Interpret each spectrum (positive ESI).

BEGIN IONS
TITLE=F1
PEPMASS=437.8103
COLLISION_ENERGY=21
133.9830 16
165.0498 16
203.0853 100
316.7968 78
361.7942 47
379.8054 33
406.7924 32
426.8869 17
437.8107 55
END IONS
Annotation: Likely inorganic or metal-containing ion. Estimated probability 0.65. RT 1732 s.

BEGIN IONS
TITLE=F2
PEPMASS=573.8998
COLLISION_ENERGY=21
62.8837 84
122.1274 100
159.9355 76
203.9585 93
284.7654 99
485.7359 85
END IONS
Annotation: Likely inorganic or metal-containing ion. Estimated probability 0.65. RT 1733 s.

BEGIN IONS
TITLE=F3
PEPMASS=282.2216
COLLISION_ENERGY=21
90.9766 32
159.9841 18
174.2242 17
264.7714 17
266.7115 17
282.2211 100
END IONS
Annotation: Ion formula probably C20H28N+. Much of the strong signal is not assigned to this ion. RT 1740 s.

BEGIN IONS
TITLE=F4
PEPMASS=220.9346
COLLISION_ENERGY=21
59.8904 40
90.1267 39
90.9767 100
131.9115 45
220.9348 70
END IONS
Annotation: Likely inorganic or metal-containing ion. Estimated probability 0.65. The spectrum may be mixed. RT 1742 s.

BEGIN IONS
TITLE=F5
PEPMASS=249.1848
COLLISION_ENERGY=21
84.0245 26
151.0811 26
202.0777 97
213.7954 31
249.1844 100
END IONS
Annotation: Ion formula probably C16H25O2+. Much of the strong signal is not assigned to this ion. RT 1745 s.

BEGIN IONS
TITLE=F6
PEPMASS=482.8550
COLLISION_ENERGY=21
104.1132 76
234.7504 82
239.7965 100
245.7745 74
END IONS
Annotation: Likely inorganic or metal-containing ion. Estimated probability 0.65. RT 1788 s.

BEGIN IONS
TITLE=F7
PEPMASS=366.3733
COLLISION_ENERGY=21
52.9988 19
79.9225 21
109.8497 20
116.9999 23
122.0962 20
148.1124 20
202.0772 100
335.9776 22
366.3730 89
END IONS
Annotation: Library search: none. No formula scored well. RT 1796 s.

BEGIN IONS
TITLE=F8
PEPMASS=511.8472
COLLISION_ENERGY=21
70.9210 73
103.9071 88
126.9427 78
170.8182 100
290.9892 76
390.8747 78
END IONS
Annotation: Likely inorganic or metal-containing ion. Estimated probability 0.65. RT 1799 s.

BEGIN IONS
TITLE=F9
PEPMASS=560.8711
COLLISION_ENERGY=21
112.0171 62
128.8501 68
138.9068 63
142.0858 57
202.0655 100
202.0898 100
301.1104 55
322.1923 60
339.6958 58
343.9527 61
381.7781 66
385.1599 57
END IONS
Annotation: Ion formula probably C20H11BrKO8S2+. A better scan would help confirm this. Much of the strong signal is not assigned to this ion. RT 1800 s.

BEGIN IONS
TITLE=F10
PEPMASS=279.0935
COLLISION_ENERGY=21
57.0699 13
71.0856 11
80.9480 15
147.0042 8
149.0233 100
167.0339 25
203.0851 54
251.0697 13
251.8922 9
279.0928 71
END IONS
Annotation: Ion formula probably C18H16OP+. This spectrum alone may not be enough to confirm it. The spectrum may be mixed. RT 1800 s.

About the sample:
Sample origin: Homo sapiens; human cytomegalovirus
Instrument: Thermo Orbitrap Exploris 240
Preparation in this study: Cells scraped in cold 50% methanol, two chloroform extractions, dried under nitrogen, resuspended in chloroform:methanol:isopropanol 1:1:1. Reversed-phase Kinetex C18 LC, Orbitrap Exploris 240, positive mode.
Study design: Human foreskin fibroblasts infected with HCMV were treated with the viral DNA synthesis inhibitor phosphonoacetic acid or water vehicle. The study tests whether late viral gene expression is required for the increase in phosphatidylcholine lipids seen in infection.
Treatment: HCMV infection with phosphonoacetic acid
Method: positive mode, reversed phase C18
Dose: 100 ug/mL
Material: cultured primary fibroblast cells
Time: 72 hours post infection
Strain: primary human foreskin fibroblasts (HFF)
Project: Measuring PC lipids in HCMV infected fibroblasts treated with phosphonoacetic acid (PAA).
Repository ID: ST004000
